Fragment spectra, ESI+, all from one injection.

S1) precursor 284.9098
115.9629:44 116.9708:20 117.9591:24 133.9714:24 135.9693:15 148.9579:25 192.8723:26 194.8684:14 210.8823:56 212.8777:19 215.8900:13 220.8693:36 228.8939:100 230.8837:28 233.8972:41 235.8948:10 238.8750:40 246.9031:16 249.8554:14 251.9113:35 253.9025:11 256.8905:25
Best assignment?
Likely inorganic or metal-containing ion. (p = 0.80). It comes off at 613 s.

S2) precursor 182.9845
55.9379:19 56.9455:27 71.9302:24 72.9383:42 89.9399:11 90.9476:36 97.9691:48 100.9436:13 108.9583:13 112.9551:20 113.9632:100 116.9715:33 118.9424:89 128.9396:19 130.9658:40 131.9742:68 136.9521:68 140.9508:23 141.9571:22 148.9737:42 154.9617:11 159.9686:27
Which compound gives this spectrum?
Likely inorganic or metal-containing ion. (p = 0.80). It comes off at 742 s.

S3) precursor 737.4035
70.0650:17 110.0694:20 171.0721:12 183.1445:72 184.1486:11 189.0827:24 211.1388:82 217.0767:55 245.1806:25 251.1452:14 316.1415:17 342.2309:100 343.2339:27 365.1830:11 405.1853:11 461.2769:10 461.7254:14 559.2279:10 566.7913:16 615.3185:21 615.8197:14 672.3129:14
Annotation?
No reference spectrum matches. Formula: undetermined. Small ions: 70.0650 C4H8N+. Commonly read as 70.0650 (proline immonium), though other structures fit. It comes off at 270 s.

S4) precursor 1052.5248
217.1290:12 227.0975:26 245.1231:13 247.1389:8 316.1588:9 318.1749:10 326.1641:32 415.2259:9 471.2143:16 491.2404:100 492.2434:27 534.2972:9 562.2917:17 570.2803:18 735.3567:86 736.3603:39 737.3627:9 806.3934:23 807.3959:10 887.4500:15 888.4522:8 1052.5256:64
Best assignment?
Tentative composition C52H87KNO14S2+. Another ion of the same compound would help confirm this. (p = 0.77). It comes off at 268 s.
Assigned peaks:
  227.0975: C11H17NO2S+•
  245.1231: C15H19NS+•
  318.1749: C15H28NO4S+
  326.1641: C13H28NO6S+
  1052.5256: C52H87KNO14S2+ precursor

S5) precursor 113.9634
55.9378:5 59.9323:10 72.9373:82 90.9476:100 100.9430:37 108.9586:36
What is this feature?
Likely inorganic or metal-containing ion. (p = 0.80). It comes off at 736 s.

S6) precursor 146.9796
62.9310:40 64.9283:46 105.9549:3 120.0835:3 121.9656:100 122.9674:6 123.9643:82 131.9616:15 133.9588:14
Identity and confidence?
Likely inorganic or metal-containing ion. (p = 0.80). It comes off at 728 s.

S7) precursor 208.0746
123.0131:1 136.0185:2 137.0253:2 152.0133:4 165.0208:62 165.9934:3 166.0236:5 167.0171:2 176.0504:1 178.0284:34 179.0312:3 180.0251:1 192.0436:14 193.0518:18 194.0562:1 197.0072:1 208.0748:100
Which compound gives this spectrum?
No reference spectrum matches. Candidate ion formulas, none certain: C14H10NO+ (70% of fragment height). Top candidate: [M+H]+ of C14H9NO. It comes off at 307 s.

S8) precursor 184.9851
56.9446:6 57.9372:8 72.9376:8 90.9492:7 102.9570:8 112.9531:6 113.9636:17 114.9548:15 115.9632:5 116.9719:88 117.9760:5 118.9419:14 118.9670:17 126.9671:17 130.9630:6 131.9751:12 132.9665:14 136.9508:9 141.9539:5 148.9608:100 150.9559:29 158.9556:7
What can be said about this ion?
Likely inorganic or metal-containing ion. (p = 0.80). It comes off at 735 s.

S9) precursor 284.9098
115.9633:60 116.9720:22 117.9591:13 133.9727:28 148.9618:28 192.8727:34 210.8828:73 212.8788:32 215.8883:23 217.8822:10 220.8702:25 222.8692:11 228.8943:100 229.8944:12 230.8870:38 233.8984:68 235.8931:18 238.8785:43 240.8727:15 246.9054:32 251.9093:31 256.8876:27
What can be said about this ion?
Likely inorganic or metal-containing ion. (p = 0.80). It comes off at 632 s.

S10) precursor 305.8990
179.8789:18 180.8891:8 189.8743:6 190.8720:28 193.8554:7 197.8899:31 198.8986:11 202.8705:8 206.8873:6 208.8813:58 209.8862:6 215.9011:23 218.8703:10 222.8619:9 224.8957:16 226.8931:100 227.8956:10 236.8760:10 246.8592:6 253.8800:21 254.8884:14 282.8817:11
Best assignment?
Likely inorganic or metal-containing ion. (p = 0.80). It comes off at 738 s.

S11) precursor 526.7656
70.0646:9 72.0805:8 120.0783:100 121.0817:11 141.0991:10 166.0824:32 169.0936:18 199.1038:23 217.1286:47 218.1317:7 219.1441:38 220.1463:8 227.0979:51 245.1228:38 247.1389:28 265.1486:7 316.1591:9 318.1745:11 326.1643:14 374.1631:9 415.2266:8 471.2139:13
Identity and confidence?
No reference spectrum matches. Formula: undetermined. Small ions: 72.0805 C4H10N+, 70.0646 C4H8N+. It comes off at 267 s.

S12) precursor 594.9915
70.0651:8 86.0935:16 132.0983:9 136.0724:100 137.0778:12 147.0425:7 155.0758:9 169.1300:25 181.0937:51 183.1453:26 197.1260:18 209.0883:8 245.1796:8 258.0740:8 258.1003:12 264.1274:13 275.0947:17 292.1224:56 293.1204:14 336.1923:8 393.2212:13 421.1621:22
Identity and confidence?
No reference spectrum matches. Formula: undetermined. Small ions: 70.0651 C4H8N+. It comes off at 261 s.

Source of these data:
Source: Mus musculus
Acquired on: impact
Preparation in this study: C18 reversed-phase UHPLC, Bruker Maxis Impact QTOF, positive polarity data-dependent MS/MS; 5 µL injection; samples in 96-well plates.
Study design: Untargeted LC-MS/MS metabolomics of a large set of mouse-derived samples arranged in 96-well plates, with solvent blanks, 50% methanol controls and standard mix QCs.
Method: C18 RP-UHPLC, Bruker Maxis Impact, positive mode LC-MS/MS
